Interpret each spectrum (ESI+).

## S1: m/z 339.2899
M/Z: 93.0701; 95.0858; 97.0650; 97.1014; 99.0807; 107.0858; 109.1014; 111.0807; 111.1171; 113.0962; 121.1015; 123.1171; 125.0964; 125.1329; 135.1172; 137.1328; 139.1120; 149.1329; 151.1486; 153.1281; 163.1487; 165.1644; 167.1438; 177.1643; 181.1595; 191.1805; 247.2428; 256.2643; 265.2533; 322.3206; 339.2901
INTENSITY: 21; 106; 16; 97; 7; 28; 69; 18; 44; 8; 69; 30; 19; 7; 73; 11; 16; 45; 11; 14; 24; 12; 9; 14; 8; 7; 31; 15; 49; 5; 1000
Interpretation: Likely formula C21H40O4 ([M+H-H2O]+, ion C21H39O3+). tR 15.8 min.
Peak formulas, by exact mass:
- 93.0701: C7H9+
- 95.0858: C7H11+
- 97.0650: C6H9O+
- 97.1014: C7H13+
- 99.0807: C6H11O+
- 107.0858: C8H11+
- 109.1014: C8H13+
- 111.0807: C7H11O+
- 111.1171: C8H15+
- 113.0962: C7H13O+
- 121.1015: C9H13+
- 123.1171: C9H15+
- 125.0964: C8H13O+
- 125.1329: C9H17+
- 135.1172: C10H15+
- 137.1328: C10H17+
- 139.1120: C9H15O+
- 149.1329: C11H17+
- 151.1486: C11H19+
- 153.1281: C10H17O+
- 163.1487: C12H19+
- 165.1644: C12H21+
- 167.1438: C11H19O+
- 177.1643: C13H21+
- 181.1595: C12H21O+
- 191.1805: C14H23+
- 247.2428: C18H31+ loss of C3H8O3
- 265.2533: C18H33O+ loss of C3H6O2
- 339.2901: C21H39O3+ precursor

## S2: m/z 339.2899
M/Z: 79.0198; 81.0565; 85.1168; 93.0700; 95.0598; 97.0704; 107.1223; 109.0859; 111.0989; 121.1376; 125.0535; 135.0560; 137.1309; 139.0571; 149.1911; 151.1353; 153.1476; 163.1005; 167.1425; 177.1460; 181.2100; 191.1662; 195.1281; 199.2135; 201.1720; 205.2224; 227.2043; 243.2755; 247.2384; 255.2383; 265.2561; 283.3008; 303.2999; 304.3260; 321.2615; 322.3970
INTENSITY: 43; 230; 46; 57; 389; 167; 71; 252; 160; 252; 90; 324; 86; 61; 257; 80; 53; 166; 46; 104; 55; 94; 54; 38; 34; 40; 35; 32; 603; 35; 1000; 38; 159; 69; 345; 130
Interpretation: Composition C21H39O3+; not identified further. A better scan would help confirm this. Much of the strong signal is not assigned to this ion. tR 15.9 min.

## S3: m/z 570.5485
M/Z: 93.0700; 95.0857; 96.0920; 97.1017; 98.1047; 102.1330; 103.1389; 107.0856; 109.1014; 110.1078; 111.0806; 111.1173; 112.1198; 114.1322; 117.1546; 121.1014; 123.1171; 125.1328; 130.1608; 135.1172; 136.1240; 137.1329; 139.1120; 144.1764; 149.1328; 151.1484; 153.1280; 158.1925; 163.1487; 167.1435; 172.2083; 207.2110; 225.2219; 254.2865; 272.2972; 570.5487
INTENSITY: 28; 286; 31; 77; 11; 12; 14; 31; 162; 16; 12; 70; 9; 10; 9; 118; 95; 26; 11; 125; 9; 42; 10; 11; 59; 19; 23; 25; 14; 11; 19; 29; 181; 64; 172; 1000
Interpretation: Fragments with one fitting formula: 153.1280 C10H17O+, 151.1484 C11H19+, 149.1328 C11H17+, 137.1329 C10H17+, 135.1172 C10H15+, 125.1328 C9H17+, 123.1171 C9H15+, 121.1014 C9H13+, 111.1173 C8H15+, 109.1014 C8H13+, 107.0856 C8H11+, 97.1017 C7H13+, 95.0857 C7H11+, 93.0700 C7H9+. tR 15.9 min.

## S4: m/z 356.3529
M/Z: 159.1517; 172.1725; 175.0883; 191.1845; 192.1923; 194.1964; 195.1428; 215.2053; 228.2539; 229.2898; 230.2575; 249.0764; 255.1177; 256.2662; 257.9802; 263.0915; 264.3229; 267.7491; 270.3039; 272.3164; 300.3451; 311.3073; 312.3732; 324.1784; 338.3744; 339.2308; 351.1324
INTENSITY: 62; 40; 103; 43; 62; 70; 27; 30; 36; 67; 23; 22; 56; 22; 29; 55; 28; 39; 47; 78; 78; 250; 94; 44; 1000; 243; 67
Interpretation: Best ion formula, uncertain: C22H46NO2+. Much of the strong signal is not assigned to this ion. tR 15.9 min.

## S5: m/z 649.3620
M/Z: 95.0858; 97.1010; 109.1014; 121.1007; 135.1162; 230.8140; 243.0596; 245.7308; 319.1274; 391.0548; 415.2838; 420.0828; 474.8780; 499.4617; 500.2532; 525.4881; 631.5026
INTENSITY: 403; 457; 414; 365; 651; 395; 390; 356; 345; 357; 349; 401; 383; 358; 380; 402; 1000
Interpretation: Best ion formula, uncertain: C32H57O11S+. tR 15.9 min.

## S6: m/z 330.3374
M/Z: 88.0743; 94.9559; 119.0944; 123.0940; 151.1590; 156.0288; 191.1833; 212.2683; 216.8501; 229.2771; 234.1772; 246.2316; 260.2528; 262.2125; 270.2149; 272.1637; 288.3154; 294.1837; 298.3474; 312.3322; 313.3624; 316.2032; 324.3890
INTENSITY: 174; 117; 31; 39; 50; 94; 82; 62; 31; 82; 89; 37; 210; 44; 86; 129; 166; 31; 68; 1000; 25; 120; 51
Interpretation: Best ion formula, uncertain: C20H44NO2+. Much of the strong signal is not assigned to this ion. tR 15.9 min.

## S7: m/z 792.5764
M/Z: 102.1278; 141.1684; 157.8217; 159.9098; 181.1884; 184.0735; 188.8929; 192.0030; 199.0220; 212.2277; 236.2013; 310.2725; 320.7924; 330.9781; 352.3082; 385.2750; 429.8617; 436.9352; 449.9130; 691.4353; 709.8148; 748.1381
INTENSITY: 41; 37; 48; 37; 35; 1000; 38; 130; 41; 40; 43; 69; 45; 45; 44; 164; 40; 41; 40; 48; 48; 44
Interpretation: A weak lead: PC 34:1;O2, C42H82NO10P, [M+H]+. tR 16.0 min.
Peak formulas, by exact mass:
- 102.1278: C6H16N+
- 184.0735: C5H15NO4P+
- 236.2013: C15H26NO+
- 385.2750: C25H37O3+

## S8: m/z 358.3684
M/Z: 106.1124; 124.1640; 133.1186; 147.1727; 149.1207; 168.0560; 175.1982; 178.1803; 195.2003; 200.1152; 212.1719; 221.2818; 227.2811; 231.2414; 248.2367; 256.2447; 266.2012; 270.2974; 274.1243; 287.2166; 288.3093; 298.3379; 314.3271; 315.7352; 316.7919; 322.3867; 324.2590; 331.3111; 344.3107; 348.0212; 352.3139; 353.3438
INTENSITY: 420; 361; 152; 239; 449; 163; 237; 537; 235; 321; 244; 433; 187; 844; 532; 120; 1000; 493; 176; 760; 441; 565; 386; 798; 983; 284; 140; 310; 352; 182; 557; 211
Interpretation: Best ion formula, uncertain: C22H48NO2+. Much of the strong signal is not assigned to this ion. tR 16.0 min.

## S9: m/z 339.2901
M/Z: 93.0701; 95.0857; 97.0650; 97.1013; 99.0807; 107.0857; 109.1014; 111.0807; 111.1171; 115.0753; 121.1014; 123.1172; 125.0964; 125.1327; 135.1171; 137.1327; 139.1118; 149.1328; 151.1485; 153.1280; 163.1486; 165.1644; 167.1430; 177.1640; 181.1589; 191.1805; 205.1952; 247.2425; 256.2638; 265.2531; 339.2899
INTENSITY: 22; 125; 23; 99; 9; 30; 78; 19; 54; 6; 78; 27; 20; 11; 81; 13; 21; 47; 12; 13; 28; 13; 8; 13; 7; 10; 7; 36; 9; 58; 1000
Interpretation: Likely formula C21H40O4 ([M+H-H2O]+, ion C21H39O3+). tR 16.0 min.
Peak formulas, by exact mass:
- 93.0701: C7H9+
- 95.0857: C7H11+
- 97.0650: C6H9O+
- 97.1013: C7H13+
- 99.0807: C6H11O+
- 107.0857: C8H11+
- 109.1014: C8H13+
- 111.0807: C7H11O+
- 111.1171: C8H15+
- 115.0753: C6H11O2+
- 121.1014: C9H13+
- 123.1172: C9H15+
- 125.0964: C8H13O+
- 125.1327: C9H17+
- 135.1171: C10H15+
- 137.1327: C10H17+
- 139.1118: C9H15O+
- 149.1328: C11H17+
- 151.1485: C11H19+
- 153.1280: C10H17O+
- 163.1486: C12H19+
- 165.1644: C12H21+
- 167.1430: C11H19O+
- 177.1640: C13H21+
- 181.1589: C12H21O+
- 191.1805: C14H23+
- 205.1952: C15H25+
- 247.2425: C18H31+ loss of C3H8O3
- 265.2531: C18H33O+ loss of C3H6O2
- 339.2899: C21H39O3+ precursor

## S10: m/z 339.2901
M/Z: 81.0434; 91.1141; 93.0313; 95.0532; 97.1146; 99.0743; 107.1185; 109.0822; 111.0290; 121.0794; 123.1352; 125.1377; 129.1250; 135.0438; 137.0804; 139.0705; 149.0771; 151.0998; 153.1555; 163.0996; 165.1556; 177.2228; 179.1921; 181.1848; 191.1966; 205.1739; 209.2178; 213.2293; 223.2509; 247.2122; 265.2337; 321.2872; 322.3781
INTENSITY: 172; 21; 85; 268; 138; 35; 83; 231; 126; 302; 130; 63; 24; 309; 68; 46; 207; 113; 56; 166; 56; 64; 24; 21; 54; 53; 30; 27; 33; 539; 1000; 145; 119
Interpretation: Best ion formula, uncertain: C21H39O3+. A better scan would help confirm this. Much of the strong signal is not assigned to this ion. tR 16.0 min.

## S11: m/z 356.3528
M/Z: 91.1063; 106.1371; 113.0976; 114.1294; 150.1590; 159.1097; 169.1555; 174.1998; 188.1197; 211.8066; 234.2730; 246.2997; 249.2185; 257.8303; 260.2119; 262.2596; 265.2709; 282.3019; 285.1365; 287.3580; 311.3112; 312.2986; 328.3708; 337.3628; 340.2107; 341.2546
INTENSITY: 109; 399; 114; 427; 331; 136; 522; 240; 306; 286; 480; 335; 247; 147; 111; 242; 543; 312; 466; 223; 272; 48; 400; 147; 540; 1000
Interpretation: Best ion formula, uncertain: C22H46NO2+. Much of the strong signal is not assigned to this ion. tR 16.0 min.

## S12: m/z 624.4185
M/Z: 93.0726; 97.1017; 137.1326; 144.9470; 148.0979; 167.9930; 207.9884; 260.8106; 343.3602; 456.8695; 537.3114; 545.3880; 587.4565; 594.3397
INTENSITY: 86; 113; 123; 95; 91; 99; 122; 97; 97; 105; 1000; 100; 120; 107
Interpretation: Fragments with one fitting formula: 137.1326 C10H17+, 97.1017 C7H13+. tR 16.1 min.

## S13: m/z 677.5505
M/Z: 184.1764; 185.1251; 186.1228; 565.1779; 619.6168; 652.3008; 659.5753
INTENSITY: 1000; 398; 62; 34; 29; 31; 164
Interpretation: Best ion formula, uncertain: C45H73O4+. A better scan would help confirm this. Much of the strong signal is not assigned to this ion. tR 16.1 min.

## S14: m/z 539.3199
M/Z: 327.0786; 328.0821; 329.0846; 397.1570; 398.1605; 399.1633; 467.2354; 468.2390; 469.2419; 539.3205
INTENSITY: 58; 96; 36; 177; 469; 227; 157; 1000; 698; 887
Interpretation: Best ion formula, uncertain: C33H46O4P+. What was isolated is the M+2 isotope of that ion. tR 16.2 min.

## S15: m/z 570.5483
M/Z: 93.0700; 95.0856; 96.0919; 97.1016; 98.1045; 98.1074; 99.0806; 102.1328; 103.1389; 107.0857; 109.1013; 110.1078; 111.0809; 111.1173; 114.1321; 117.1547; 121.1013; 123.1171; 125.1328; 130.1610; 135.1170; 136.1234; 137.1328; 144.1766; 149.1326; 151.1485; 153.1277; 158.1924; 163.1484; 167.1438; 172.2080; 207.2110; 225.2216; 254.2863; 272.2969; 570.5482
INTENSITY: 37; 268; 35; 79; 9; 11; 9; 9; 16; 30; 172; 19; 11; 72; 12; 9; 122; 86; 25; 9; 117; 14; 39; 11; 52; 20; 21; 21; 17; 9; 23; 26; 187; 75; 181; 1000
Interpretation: Fragments with one fitting formula: 163.1484 C12H19+, 153.1277 C10H17O+, 151.1485 C11H19+, 149.1326 C11H17+, 137.1328 C10H17+, 135.1170 C10H15+, 125.1328 C9H17+, 123.1171 C9H15+, 121.1013 C9H13+, 111.1173 C8H15+, 109.1013 C8H13+, 107.0857 C8H11+, 97.1016 C7H13+, 95.0856 C7H11+, 93.0700 C7H9+. tR 16.2 min.

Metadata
Organism or sample type: Homo sapiens
Mass spectrometer: LTQ Orbitrap Velos
Time: 48 h
Material: cells
Strain: HEK293T
Treatment: viral protein NSP5 C145A mutant plasmid
Title: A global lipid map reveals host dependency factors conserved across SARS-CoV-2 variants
